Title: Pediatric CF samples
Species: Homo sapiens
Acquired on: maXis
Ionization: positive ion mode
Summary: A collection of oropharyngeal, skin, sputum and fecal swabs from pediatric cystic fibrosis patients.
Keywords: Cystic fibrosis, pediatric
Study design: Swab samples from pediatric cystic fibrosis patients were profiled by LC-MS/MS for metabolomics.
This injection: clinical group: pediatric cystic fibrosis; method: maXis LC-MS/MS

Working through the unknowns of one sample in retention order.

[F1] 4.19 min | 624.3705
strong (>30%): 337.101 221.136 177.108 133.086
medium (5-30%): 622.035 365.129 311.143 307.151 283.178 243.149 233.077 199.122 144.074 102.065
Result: Fragments with one fitting formula: 133.086 C6H13O3+, 102.065 C3H8N3O+. Often a marker: 133.086 (polyethylene glycol unit); isomers are possible.

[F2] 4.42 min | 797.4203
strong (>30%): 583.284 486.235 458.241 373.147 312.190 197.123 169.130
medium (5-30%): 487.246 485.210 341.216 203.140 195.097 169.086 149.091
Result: Fragments with one fitting formula: 169.086 C9H13O3+, 149.091 C5H13N2O3+.

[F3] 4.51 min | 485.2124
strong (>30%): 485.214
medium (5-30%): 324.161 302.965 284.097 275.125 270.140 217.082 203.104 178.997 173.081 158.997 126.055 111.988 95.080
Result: Composition C25H34NaO8+; not identified further. Another ion of the same compound would help confirm this.

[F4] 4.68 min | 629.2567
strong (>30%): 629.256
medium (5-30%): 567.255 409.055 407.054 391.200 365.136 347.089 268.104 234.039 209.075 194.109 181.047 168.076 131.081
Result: Ion formula probably C31H42NaO12+. This scan alone may not settle the call.

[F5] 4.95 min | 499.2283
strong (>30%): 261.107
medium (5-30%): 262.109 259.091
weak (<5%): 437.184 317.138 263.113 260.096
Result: Composition C26H36NaO8+; not identified further. Another ion of the same compound would help confirm this.

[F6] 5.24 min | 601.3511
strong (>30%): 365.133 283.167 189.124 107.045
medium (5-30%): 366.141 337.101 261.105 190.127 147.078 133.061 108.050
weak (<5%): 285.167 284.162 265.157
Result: Ion formula probably C38H49O6+. This scan alone may not settle the call. Some main peaks are unassigned, so the spectrum may be mixed.

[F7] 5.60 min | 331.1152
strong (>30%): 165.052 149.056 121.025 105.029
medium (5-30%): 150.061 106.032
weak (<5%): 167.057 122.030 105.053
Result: Ion formula probably C18H19O6+. This scan alone may not settle the call. Some main peaks are unassigned, so the spectrum may be mixed.

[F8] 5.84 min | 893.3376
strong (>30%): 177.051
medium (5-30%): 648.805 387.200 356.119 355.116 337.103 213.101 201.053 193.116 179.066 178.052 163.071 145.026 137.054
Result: Composition C50H53O15+; not identified further. This scan alone may not settle the call. Some main peaks are unassigned, so the spectrum may be mixed.

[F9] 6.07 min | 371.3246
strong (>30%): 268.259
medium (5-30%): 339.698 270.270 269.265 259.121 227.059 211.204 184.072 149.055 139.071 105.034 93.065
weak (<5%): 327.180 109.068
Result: Ion formula probably C21H43N2O3+. This scan alone may not settle the call. Some main peaks are unassigned, so the spectrum may be mixed.

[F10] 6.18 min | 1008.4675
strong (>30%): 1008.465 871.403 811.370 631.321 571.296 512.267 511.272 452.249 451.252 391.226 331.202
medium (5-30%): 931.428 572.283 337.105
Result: Ion formula probably C46H74NO23+. Another ion of the same compound would help confirm this.

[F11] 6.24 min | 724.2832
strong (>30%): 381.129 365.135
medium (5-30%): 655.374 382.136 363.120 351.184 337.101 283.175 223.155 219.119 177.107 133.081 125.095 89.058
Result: Ion formula probably C40H44NaO11+. What was isolated is the M+1 isotope of that ion.

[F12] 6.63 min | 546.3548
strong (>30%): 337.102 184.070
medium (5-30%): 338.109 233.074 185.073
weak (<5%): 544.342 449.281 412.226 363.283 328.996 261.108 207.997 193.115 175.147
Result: Composition C28H53NO7P+; not identified further.

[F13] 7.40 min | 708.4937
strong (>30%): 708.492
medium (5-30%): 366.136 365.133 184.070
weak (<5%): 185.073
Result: Ion formula probably C40H71NO7P+.

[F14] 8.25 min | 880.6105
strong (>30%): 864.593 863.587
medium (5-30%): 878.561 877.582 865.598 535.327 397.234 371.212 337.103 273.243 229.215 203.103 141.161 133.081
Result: Neutral losses: NH3 to 863.587.

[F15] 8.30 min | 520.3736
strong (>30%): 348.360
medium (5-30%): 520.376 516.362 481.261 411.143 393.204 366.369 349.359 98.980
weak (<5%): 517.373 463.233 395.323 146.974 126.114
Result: Tentatively the lipid LPE O-22:2 (C27H54NO6P, [M+H]+).

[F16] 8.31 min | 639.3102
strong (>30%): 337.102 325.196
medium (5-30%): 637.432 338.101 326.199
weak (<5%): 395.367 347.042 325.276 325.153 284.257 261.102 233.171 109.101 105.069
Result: Candidate ion formulas, none certain: C31H47N2O12+ (80% of fragment height).

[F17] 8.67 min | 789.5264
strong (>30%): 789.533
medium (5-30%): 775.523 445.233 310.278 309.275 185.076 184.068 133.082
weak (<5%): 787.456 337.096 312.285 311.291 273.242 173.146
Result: Ion formula probably C40H78NaO13+. Another ion of the same compound would help confirm this.

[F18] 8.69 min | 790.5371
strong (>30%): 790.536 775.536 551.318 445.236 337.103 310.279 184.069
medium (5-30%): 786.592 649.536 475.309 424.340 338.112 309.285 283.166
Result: Main product ions: 424.340 C25H46NO4+, 337.103 C13H22O8P+, 283.166 C12H28O5P+. Ion formula probably C45H77NO8P+.

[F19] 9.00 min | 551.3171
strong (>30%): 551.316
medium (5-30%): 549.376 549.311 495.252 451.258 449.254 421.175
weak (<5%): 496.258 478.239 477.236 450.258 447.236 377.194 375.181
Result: Ion formula probably C28H48NaO9+. Another ion of the same compound would help confirm this.

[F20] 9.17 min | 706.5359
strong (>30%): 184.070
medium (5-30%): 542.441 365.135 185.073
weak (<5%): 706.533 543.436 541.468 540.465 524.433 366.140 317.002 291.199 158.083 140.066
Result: Composition C38H77NO8P+; not identified further. This scan alone may not settle the call.

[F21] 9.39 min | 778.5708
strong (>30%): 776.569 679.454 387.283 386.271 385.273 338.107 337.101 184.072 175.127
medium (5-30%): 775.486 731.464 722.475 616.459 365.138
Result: Assigned ions: 385.273 C25H37O3+, 184.072 C5H15NO4P+. Ion formula probably C45H81NO7P+.

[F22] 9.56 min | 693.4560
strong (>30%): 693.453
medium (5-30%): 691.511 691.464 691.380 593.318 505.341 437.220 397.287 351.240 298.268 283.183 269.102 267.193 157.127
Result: Ion formula probably C37H66NaO10+. This scan alone may not settle the call.

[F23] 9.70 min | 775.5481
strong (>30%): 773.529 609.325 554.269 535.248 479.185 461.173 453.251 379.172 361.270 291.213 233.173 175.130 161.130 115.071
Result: Unassigned.

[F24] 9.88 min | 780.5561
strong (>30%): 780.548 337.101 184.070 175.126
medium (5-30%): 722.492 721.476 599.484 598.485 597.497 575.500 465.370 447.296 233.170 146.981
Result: Unassigned.

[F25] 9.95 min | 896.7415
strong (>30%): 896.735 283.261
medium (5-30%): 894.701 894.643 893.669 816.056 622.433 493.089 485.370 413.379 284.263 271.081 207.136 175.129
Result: Ion formula probably C58H99NNaO4+. Another ion of the same compound would help confirm this.

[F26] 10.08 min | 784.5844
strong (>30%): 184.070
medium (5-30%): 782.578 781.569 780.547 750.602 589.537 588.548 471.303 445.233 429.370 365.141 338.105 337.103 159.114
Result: Peaks explained: 445.233 C22H38O7P+, 429.370 C29H49O2+, 337.103 C13H22O8P+. Ion formula probably C44H83NO8P+.

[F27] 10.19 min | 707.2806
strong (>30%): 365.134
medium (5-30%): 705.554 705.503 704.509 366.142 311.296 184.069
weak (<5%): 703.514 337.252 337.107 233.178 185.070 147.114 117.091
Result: Ion formula probably C40H44NaO10+.

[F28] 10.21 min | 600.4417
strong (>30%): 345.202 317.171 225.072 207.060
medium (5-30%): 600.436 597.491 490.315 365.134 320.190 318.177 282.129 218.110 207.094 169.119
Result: Ion formula probably C33H62NO8+. This scan alone may not settle the call. Some main peaks are unassigned, so the spectrum may be mixed.

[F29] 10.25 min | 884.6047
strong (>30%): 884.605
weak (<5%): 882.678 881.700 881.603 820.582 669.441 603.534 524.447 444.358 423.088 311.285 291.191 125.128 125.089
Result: Ion formula probably C46H87NNaO13+. Another ion of the same compound would help confirm this.
